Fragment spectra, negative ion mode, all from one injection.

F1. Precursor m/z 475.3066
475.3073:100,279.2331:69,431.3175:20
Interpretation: Fragments: 431.3175 C27H43O4-, 279.2331 C18H31O2-. Best ion formula, uncertain: C28H43O6-. Confidence 0.88.

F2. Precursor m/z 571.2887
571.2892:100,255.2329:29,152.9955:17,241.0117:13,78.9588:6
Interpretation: Peaks explained: 255.2329 C16H31O2-, 241.0117 C6H10O8P-, 152.9955 C3H6O5P-, 78.9588 O3P-. Probably LPI 16:0, C25H49O12P, as [M-H]-. Confidence 0.82.

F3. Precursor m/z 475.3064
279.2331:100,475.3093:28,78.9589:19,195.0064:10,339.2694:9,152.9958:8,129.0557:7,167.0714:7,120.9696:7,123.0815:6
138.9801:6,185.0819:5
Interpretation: Fragments: 339.2694 C24H35O-, 279.2331 C18H31O2-. Best ion formula, uncertain: C28H43O6-. Confidence 0.54.

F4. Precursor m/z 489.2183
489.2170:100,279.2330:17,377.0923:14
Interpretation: Ion formula C32H29N2O3-; adduct and structure open. This scan alone may not settle the call.

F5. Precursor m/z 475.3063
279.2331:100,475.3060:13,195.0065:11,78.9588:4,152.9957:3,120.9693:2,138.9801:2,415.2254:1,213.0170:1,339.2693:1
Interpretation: Best ion formula, uncertain: C28H43O6-. Confidence 0.54.

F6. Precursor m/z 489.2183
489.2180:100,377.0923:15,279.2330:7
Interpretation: Ion C32H29N2O3-, likely [M-H]- of C32H30N2O3; structure open. Likely class: Prenol lipids. This scan alone may not settle the call. Confidence 0.91.
Candidates for C32H30N2O3 [M-H]-, with the chance of each: 0.25 Terrequinone A, C=CC(C)(C)c1[nH]c2ccccc2c1C1=C(O)C(CC=C(C)C)=C(c2c[nH]c3ccccc23)C(=O)C1=O | 0.06 C=CC(C)(C)c1[nH]c2ccccc2c1C1=C(CC=C(C)C)C(O)=C(c2c[nH]c3ccccc23)C(=O)C1=O | 0.06 C=CC(C)(C)n1cc(C2=C(O)C(=O)C(c3c[nH]c4ccccc34)=C(CC=C(C)C)C2=O)c2ccccc21 (in silico) | 0.63 none of these

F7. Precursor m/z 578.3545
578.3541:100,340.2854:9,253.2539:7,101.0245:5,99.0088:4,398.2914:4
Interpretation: Fragment formulas: 340.2854 C20H38NO3-, 253.2539 C17H33O-, 101.0245 C4H5O3-. Ion C28H52NO11-, likely [M-H]- of C28H53NO11; structure open. Confidence 0.83.

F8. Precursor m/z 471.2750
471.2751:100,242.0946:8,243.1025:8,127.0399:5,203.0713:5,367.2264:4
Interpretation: Fragments: 243.1025 C15H15O3-, 203.0713 C12H11O3-, 127.0399 C6H7O3-. Ion C28H39O6-, likely [M-H]- of C28H40O6; structure open. Confidence 0.79.
Candidates for C28H40O6 [M-H]-, with the chance of each: 0.37 O=C(CCCCCCCCCCCCCCc1ccc2c(c1)OCO2)C1=C(O)C(O)CCC1=O | 0.04 O=C(CCCCCCCCCCCCCCc1ccc2c(c1)OCO2)C1C(=O)C(O)CC=C1O | 0.04 Surinone A, O=C(CCCCCCCCCCCCCCc1ccc2c(c1)OCO2)C1=C(O)CCC(O)C1=O | 0.55 none of these

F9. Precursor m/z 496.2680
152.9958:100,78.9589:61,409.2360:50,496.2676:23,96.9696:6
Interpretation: Peaks explained: 409.2360 C19H38O7P-, 152.9958 C3H6O5P-, 96.9696 H2O4P-, 78.9589 O3P-. Probably LPS 16:0, C22H44NO9P, as [M-H]-. Confidence 0.87.

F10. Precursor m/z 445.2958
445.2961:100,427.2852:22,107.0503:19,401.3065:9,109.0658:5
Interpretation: Fragment formulas: 427.2852 C27H39O4-, 107.0503 C7H7O-. Ion C27H41O5-, likely [M-H]- of C27H42O5; structure open. Confidence 0.88.

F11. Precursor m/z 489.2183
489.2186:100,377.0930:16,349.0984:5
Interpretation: Ion C32H29N2O3-, likely [M-H]- of C32H30N2O3; structure open. Likely class: Prenol lipids. This scan alone may not settle the call. Confidence 0.91.
Candidates for C32H30N2O3 [M-H]-, with the chance of each: 0.25 Terrequinone A, C=CC(C)(C)c1[nH]c2ccccc2c1C1=C(O)C(CC=C(C)C)=C(c2c[nH]c3ccccc23)C(=O)C1=O | 0.06 C=CC(C)(C)c1[nH]c2ccccc2c1C1=C(CC=C(C)C)C(O)=C(c2c[nH]c3ccccc23)C(=O)C1=O | 0.06 C=CC(C)(C)n1cc(C2=C(O)C(=O)C(c3c[nH]c4ccccc34)=C(CC=C(C)C)C2=O)c2ccccc21 (in silico) | 0.63 none of these

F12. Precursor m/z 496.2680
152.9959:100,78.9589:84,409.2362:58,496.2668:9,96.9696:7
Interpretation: Main product ions: 409.2362 C19H38O7P-, 152.9959 C3H6O5P-, 96.9696 H2O4P-, 78.9589 O3P-. Probably LPS 16:0, C22H44NO9P, as [M-H]-. Confidence 0.87.

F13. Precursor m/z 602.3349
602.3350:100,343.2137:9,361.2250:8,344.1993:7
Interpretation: Fragments: 361.2250 C19H29N4O3-, 343.2137 C19H27N4O2-. Ion C34H44N5O5-, likely [M-H]- of C34H45N5O5; structure open. Confidence 0.71.
Candidates for C34H45N5O5 [M-H]-, with the chance of each: 0.23 Nidulanin A, C=CC(C)(C)Nc1ccccc1C(=O)CC1NC(=O)C(C(C)C)NC(=O)C(C(C)C)NC(=O)C(Cc2ccccc2)NC1=O | 0.77 none of these

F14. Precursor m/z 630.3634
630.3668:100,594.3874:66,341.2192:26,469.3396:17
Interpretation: Ion C30H53ClN5O7-, likely [M+Cl]- of C30H53N5O7; structure open. Likely class: Peptidomimetics. Confidence 0.78.
Candidates for C30H53N5O7 [M+Cl]-, with the chance of each: 0.10 emericellamide C, CCCCCCCC1OC(=O)C(C)NC(=O)C(C)NC(=O)C(CC(C)C)NC(=O)C(C(C)C)NC(=O)CNC(=O)C1C | 0.09 CCCCCCCC1OC(=O)C(CC(C)C)NC(=O)C(C(C)C)NC(=O)C(C)NC(=O)C(C)NC(=O)CNC(=O)C1C | 0.07 emericellamide D, CCCCCCC(C)C1CC(=O)NCC(=O)NC(C(C)C)C(=O)NC(CC(C)C)C(=O)NC(C)C(=O)NC(C)C(=O)O1 | 0.04 CCCCC(C)C1CC(=O)NCC(=O)NC(C(C)C)C(=O)NC(CC(C)C)C(=O)NC(C)C(=O)NC(C(C)C)C(=O)O1 | 0.70 none of these

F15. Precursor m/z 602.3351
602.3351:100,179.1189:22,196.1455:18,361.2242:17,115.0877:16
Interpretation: Best ion formula, uncertain: C34H44N5O5-. This scan alone may not settle the call. Confidence 0.70.
Candidates for C34H45N5O5 [M-H]-, with the chance of each: 0.15 Nidulanin A, C=CC(C)(C)Nc1ccccc1C(=O)CC1NC(=O)C(C(C)C)NC(=O)C(C(C)C)NC(=O)C(Cc2ccccc2)NC1=O | 0.85 none of these

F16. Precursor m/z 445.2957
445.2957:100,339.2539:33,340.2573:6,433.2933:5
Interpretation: Best ion formula, uncertain: C27H41O5-. Confidence 0.57.

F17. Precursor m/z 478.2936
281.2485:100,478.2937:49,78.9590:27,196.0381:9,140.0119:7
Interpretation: Assigned ions: 281.2485 C18H33O2-, 78.9590 O3P-. A weak lead: LPE 18:1, C23H46NO7P, [M-H]-. Confidence 0.56.

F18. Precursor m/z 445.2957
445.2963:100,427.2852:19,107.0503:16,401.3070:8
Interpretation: Assigned ions: 427.2852 C27H39O4-, 107.0503 C7H7O-. Ion C27H41O5-, likely [M-H]- of C27H42O5; structure open. Confidence 0.88.

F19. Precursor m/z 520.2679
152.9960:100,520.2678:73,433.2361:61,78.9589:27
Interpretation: Assigned ions: 433.2361 C21H38O7P-, 152.9960 C3H6O5P-. A weak lead: LPS 18:2, C24H44NO9P, [M-H]-. Confidence 0.51.
